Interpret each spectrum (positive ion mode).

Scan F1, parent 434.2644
VS 70-100%	213.1594 [C11H21N2O2+]
S 30-70%	112.0758 [C6H10NO+] 195.1490 [C11H19N2O+] 196.1330 [C11H18NO2+]
M 10-30%	57.0705 [C4H9+] 94.0655 [C6H8N+] 111.0918 [C6H11N2+] 178.1223 [C11H16NO+] 279.2063 [C16H27N2O2+] 297.2168 [C16H29N2O3+]
Annotation: Ion C23H36N3O5+, likely [M+H]+ of C23H35N3O5; structure open. (p = 0.82). Elutes at 234 s.

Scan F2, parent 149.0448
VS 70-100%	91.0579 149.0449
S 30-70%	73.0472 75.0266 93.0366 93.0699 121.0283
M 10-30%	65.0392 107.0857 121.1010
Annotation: No confident match or formula. Elutes at 219 s.

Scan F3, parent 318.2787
VS 70-100%	91.0546 [C7H7+] 183.1741 [C12H23O+]
S 30-70%	318.2784 [C21H36NO+ (precursor)]
M 10-30%	57.0705 [C4H9+] 127.1118 [C8H15O+] 226.2161 [C14H28NO+ loss of C7H8]
W 0-10%	58.0657 [C3H8N+] 84.0813 [C5H10N+] 109.1016 [C8H13+] 136.1122 [C9H14N+]
Annotation: Ion C21H36NO+, likely [M]+ of C21H36NO; structure open. Class: Benzene and substituted derivatives. (p = 0.78). Elutes at 226 s.
Structure candidates for C21H36NO [M]+, most likely first: 0.19 CCCCCCCC(=O)CCCC[N+](C)(C)Cc1ccccc1 (in silico); 0.81 other

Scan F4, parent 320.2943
VS 70-100%	58.0658 [C3H8N+] 91.0546 [C7H7+] 320.2943 [C21H38NO+ (precursor)]
M 10-30%	72.0813 [C4H10N+] 302.0713
W 0-10%	212.2369 [C14H30N+] 228.2313 [C14H30NO+ loss of C7H8]
Annotation: Ion C21H38NO+, likely [M]+ of C21H38NO; structure open. Class: Benzene and substituted derivatives. (p = 0.91). Elutes at 239 s.
Structure candidates for C21H38NO [M]+, most likely first: 0.30 benzyl-(2-hydroxydodecyl)-dimethylazanium, CCCCCCCCCCC(O)C[N+](C)(C)Cc1ccccc1; 0.06 benzyl-(3-hydroxydodecyl)-dimethylazanium, CCCCCCCCCC(O)CC[N+](C)(C)Cc1ccccc1; 0.64 other

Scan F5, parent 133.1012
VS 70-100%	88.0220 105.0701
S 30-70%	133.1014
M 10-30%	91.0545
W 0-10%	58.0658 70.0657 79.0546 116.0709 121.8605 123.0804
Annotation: The ion is C10H13+. Elutes at 244 s.

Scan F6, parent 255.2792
VS 70-100%	58.0657 [C3H8N+] 198.2214 [C13H28N+ loss of C3H7N]
S 30-70%	212.2369 [C14H30N+ loss of C2H5N]
W 0-10%	57.0706 72.0814 [C4H10N+] 227.0706
Annotation: Best ion formula, uncertain: C16H35N2+. (p = 0.77). Elutes at 240 s.
Structure candidates for C16H34N2 [M+H]+, most likely first: 0.18 1,3-dimethyl-2-undecylimidazolidine, CCCCCCCCCCCC1N(C)CCN1C; 0.82 other

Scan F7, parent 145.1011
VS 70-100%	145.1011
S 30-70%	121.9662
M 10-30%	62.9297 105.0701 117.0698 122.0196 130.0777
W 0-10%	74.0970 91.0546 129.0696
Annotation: The ion is C11H13+. Elutes at 233 s.

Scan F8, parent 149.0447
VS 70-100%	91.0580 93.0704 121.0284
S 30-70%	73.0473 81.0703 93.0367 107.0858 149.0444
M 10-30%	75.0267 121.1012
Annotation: No annotation. Elutes at 230 s.

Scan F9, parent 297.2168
VS 70-100%	112.0758 [C6H10NO+] 213.1595 [C11H21N2O2+ loss of C5H8O]
S 30-70%	57.0705 [C4H9+] 133.0645 [C9H9O+] 178.1225 [C11H16NO+] 195.1490 [C11H19N2O+] 196.1328 [C11H18NO2+] 283.0297
M 10-30%	94.0652 [C6H8N+] 111.0919 [C6H11N2+]
Annotation: Best ion formula, uncertain: C16H29N2O3+. (p = 0.69). Elutes at 244 s.

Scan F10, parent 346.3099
VS 70-100%	91.0546 [C7H7+] 346.3098 [C23H40NO+ (precursor)]
S 30-70%	58.0657 [C3H8N+] 254.2473 [C16H32NO+ loss of C7H8]
Annotation: Tentatively CC(=O)CCCCCCCCCCCC[N+](C)(C)Cc1ccccc1 or a related isomer (C23H40NO, [M]+). Class: Benzene and substituted derivatives. (p = 0.54). Elutes at 243 s.
Structure candidates for C23H40NO [M]+, most likely first: 0.54 CC(=O)CCCCCCCCCCCC[N+](C)(C)Cc1ccccc1; 0.46 other

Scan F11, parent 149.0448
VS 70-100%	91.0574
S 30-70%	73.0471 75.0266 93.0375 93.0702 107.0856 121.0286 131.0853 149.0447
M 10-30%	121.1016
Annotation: No confident match or formula. Elutes at 247 s.

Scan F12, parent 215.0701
VS 70-100%	215.0698 [C13H11O3+ (precursor)]
S 30-70%	173.0596 [C11H9O2+ loss of C2H2O] 187.0751 [C12H11O2+ loss of CO]
M 10-30%	141.0697 [C11H9+ loss of C2H2O3] 159.0803 [C11H11O+ loss of C2O2] 169.0645 [C12H9O+ loss of CH2O2] 197.0599 [C13H9O2+ loss of H2O]
W 0-10%	74.0968 105.0338 [C7H5O+] 131.0853 [C10H11+ loss of C3O3]
Annotation: Ion C13H11O3+, likely [M+H]+ of C13H10O3; structure open. (p = 0.75). Elutes at 228 s.
Structure candidates for C13H10O3 [M+H]+, most likely first: 0.34 2-acetyl-3-methylnaphthalene-1,4-dione, CC(=O)C1=C(C)C(=O)c2ccccc2C1=O; 0.13 2-(2-oxopropyl)naphthalene-1,4-dione, CC(=O)CC1=CC(=O)c2ccccc2C1=O; 0.53 other

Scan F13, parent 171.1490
VS 70-100%	72.0449 [C3H6NO+ loss of C6H13N] 89.0713 [C3H9N2O+ loss of C6H10] 171.1489 [C9H19N2O+ (precursor)]
M 10-30%	55.0548 [C4H7+] 83.0859 [C6H11+ loss of C3H8N2O]
W 0-10%	69.0703 72.0811
Annotation: Ion C9H19N2O+, likely [M+H]+ of C9H18N2O; structure open. (p = 0.90). Elutes at 241 s.
Structure candidates for C9H18N2O [M+H]+, most likely first: 0.28 3-Cyclohexyl-1,1-dimethylurea, CN(C)C(=O)NC1CCCCC1; 0.72 other

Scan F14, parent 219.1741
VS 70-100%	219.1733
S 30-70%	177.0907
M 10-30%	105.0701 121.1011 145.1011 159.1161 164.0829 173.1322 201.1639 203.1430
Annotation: Neutral losses: H2O to 201.1639, C2H6O to 173.1322. Low-mass fragments fit 173.1322 C13H17+, 145.1011 C11H13+, 121.1011 C9H13+, 105.0701 C8H9+. Elutes at 248 s.

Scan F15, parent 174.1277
VS 70-100%	174.1274 [C12H16N+ (precursor)]
M 10-30%	118.0650 [C8H8N+ loss of C4H8] 132.0806 [C9H10N+ loss of C3H6]
W 0-10%	88.0221 145.0885 [C10H11N+•] 146.0596 156.0441 158.0965 [C11H12N+ loss of CH4] 159.1040 [C11H13N+•] 169.0341
Annotation: Likely 2,2,4-Trimethyl-1,2-dihydroquinoline, CC1=CC(C)(C)Nc2ccccc21 (C12H15N, [M+H]+). (p = 0.73). Elutes at 212 s.
Structure candidates for C12H15N [M+H]+, most likely first: 0.73 2,2,4-Trimethyl-1,2-dihydroquinoline, CC1=CC(C)(C)Nc2ccccc21; 0.27 other

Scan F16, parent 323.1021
VS 70-100%	263.0811 [C16H11N2O2+ loss of C2H4O2]
S 30-70%	206.0445 [C10H8NO4+] 281.0918 [C16H13N2O3+ loss of C2H2O] 309.0865 [C17H13N2O4+ loss of CH2]
M 10-30%	138.0915 178.0496 [C9H8NO3+] 323.1017 [C18H15N2O4+ (precursor)]
W 0-10%	134.0604 [C8H8NO+] 300.0631 305.0916 [C18H13N2O3+ loss of H2O]
Annotation: Tentatively COC(=O)c1cc2c([nH]c3ccccc32)c(-c2ccc(CO)o2)n1 (C18H14N2O4, [M+H]+). (p = 0.60). Elutes at 247 s.
Structure candidates for C18H14N2O4 [M+H]+, most likely first: 0.60 COC(=O)c1cc2c([nH]c3ccccc32)c(-c2ccc(CO)o2)n1; 0.40 other

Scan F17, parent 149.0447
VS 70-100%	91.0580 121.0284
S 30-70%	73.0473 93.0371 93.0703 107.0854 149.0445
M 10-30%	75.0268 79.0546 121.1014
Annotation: Low-mass fragments fit 79.0546 C6H7+. Elutes at 224 s.

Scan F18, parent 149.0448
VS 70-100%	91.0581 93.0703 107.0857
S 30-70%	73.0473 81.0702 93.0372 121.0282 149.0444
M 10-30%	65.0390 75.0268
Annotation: Unassigned. Elutes at 236 s.

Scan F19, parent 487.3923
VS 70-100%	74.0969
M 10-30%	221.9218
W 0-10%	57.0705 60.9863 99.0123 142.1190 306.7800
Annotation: Ranked ion formulas (unconfirmed): C27H55N2O3S+ (39% of fragment height). Low-mass fragments fit 74.0969 C4H12N+. Elutes at 235 s.

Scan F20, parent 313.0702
VS 70-100%	298.0467 [C16H10O6+•] 313.0702 [C17H13O6+ (precursor)]
M 10-30%	172.1325
W 0-10%	72.0813 114.0914 235.0869 253.0975 298.0857
Annotation: Ion C17H13O6+, likely [M+H]+ of C17H12O6; structure open. (p = 0.84). Elutes at 220 s.
Structure candidates for C17H14O7 [M+H-H2O]+, most likely first: 0.13 malvidin, COc1cc(-c2[o+]c3cc(O)cc(O)c3cc2O)cc(OC)c1[O-]; 0.87 other

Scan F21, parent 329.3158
VS 70-100%	116.0707 [C5H10NO2+] 254.2838 [C17H36N+ loss of C2H5NO2] 329.3159 [C19H41N2O2+ (precursor)]
M 10-30%	70.0655 [C4H8N+] 74.0970 [C4H12N+]
W 0-10%	58.0658 [C3H8N+] 88.0396 [C3H6NO2+] 130.0863 [C6H12NO2+] 254.2496 312.2891 [C19H38NO2+ loss of NH3]
Annotation: Tentatively 2-[3-(tetradecylamino)propylamino]acetic acid, CCCCCCCCCCCCCCNCCCNCC(=O)O or a related isomer (C19H40N2O2, [M+H]+). Class: Carboxylic acids and derivatives. (p = 0.60). Elutes at 245 s.
Structure candidates for C19H40N2O2 [M+H]+, most likely first: 0.60 2-[3-(tetradecylamino)propylamino]acetic acid, CCCCCCCCCCCCCCNCCCNCC(=O)O; 0.04 2-[1-(tetradecylamino)propylamino]acetic acid, CCCCCCCCCCCCCCNC(CC)NCC(=O)O; 0.36 other

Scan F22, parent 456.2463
VS 70-100%	456.2462 [C23H35N3NaO5+ (precursor)]
S 30-70%	319.1988 [C16H28N2NaO3+]
M 10-30%	438.2355 [C23H33N3NaO4+ loss of H2O]
W 0-10%	112.0757 213.1596 [C11H21N2O2+] 236.1250 337.1513 355.1615 394.2480
Annotation: Ion C23H35N3NaO5+, likely [M+Na]+ of C23H35N3O5; structure open. Another ion of the same compound would help confirm this. (p = 0.77). Elutes at 234 s.

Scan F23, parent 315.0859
VS 70-100%	283.0597 [C16H11O5+ loss of CH4O]
M 10-30%	195.0287 [C9H7O5+] 213.0387 [C9H9O6+]
W 0-10%	79.0184 130.0862 198.0159 226.2535 259.0607 [C14H11O5+ loss of C3H4O] 315.0835 [C17H15O6+ (precursor)]
Annotation: Ion C17H15O6+, likely [M+H]+ of C17H14O6; structure open. (p = 0.71). Elutes at 214 s.

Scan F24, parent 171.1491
VS 70-100%	72.0449 [C3H6NO+ loss of C6H13N] 89.0713 [C3H9N2O+ loss of C6H10] 171.1489 [C9H19N2O+ (precursor)]
M 10-30%	83.0860 [C6H11+ loss of C3H8N2O]
W 0-10%	55.0549 [C4H7+] 72.0811 [C4H10N+ loss of C5H9NO] 86.0966
Annotation: Ion C9H19N2O+, likely [M+H]+ of C9H18N2O; structure open. (p = 0.90). Elutes at 193 s.
Structure candidates for C9H18N2O [M+H]+, most likely first: 0.28 3-Cyclohexyl-1,1-dimethylurea, CN(C)C(=O)NC1CCCCC1; 0.72 other

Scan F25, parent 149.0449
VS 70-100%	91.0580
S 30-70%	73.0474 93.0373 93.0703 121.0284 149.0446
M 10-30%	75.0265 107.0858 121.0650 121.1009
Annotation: No annotation. Elutes at 196 s.

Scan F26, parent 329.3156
VS 70-100%	144.0654 329.3160 [C19H41N2O2+ (precursor)]
S 30-70%	58.0657 [C3H8N+] 116.0707 [C5H10NO2+] 254.2838 [C17H36N+ loss of C2H5NO2] 312.2887
M 10-30%	70.0656 [C4H8N+] 102.0552 [C4H8NO2+] 116.0343 240.2679 [C16H34N+ loss of C3H7NO2]
Annotation: Ion C19H41N2O2+, likely [M+H]+ of C19H40N2O2; structure open. (p = 0.83). Elutes at 239 s.
Structure candidates for C19H40N2O2 [M+H]+, most likely first: 0.23 CCCCCCCCCCCCCCNC(CCCN)C(=O)O; 0.03 6-amino-2-(tridecylamino)hexanoic acid, CCCCCCCCCCCCCNC(CCCCN)C(=O)O; 0.74 other

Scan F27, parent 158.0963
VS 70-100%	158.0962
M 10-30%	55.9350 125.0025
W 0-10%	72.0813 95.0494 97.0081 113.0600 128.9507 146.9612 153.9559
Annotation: Unassigned. Elutes at 242 s.

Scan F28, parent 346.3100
VS 70-100%	91.0546 [C7H7+] 346.3097 [C23H40NO+ (precursor)]
S 30-70%	58.0657 [C3H8N+] 254.2475 [C16H32NO+ loss of C7H8]
W 0-10%	74.0966 [C4H12N+]
Annotation: Tentatively CC(=O)CCCCCCCCCCCC[N+](C)(C)Cc1ccccc1 or a related isomer (C23H40NO, [M]+). Class: Benzene and substituted derivatives. (p = 0.54). Elutes at 237 s.
Structure candidates for C23H40NO [M]+, most likely first: 0.54 CC(=O)CCCCCCCCCCCC[N+](C)(C)Cc1ccccc1; 0.46 other

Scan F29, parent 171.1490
VS 70-100%	72.0449 [C3H6NO+ loss of C6H13N] 89.0713 [C3H9N2O+ loss of C6H10] 171.1490 [C9H19N2O+ (precursor)]
M 10-30%	83.0859 [C6H11+ loss of C3H8N2O]
W 0-10%	55.0548 [C4H7+] 72.0814 [C4H10N+ loss of C5H9NO]
Annotation: Ion C9H19N2O+, likely [M+H]+ of C9H18N2O; structure open. (p = 0.90). Elutes at 234 s.
Structure candidates for C9H18N2O [M+H]+, most likely first: 0.28 3-Cyclohexyl-1,1-dimethylurea, CN(C)C(=O)NC1CCCCC1; 0.72 other

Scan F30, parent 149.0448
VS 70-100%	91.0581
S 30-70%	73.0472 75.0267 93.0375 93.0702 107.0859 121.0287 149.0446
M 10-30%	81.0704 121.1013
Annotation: Unknown. Elutes at 202 s.

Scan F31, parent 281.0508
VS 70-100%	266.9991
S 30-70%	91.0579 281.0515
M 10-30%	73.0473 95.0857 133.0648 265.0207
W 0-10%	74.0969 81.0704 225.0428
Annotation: Likely siloxane background ion. (p = 0.95). Elutes at 191 s.

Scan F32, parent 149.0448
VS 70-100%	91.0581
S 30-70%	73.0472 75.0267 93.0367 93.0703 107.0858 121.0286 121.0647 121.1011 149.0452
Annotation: No annotation. Elutes at 213 s.

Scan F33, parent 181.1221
VS 70-100%	181.1219 [C11H17O2+ (precursor)]
S 30-70%	135.1168 [C10H15+ loss of CH2O2]
M 10-30%	107.0857 [C8H11+ loss of C3H6O2] 121.1013 [C9H13+ loss of C2H4O2] 163.1115 [C11H15O+ loss of H2O]
W 0-10%	93.0703 [C7H9+ loss of C4H8O2] 95.0858 [C7H11+ loss of C4H6O2] 122.0681 139.0751 [C8H11O2+ loss of C3H6] 145.1008 [C11H13+ loss of 2 H2O]
Annotation: Tentatively Dihydroactinidiolide, CC1(C)CCCC2(C)OC(=O)C=C12 (C11H16O2, [M+H]+). Class: Benzofurans. (p = 0.62). Elutes at 215 s.
Structure candidates for C11H16O2 [M+H]+, most likely first: 0.62 Dihydroactinidiolide, CC1(C)CCCC2(C)OC(=O)C=C12; 0.38 other

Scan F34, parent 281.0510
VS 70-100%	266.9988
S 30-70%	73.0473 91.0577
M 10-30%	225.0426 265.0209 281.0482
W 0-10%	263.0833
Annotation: Likely siloxane background ion. (p = 0.95). Elutes at 211 s.

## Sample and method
Organism or sample type: Streptomyces sp.
MS platform: Q Exactive HF
Data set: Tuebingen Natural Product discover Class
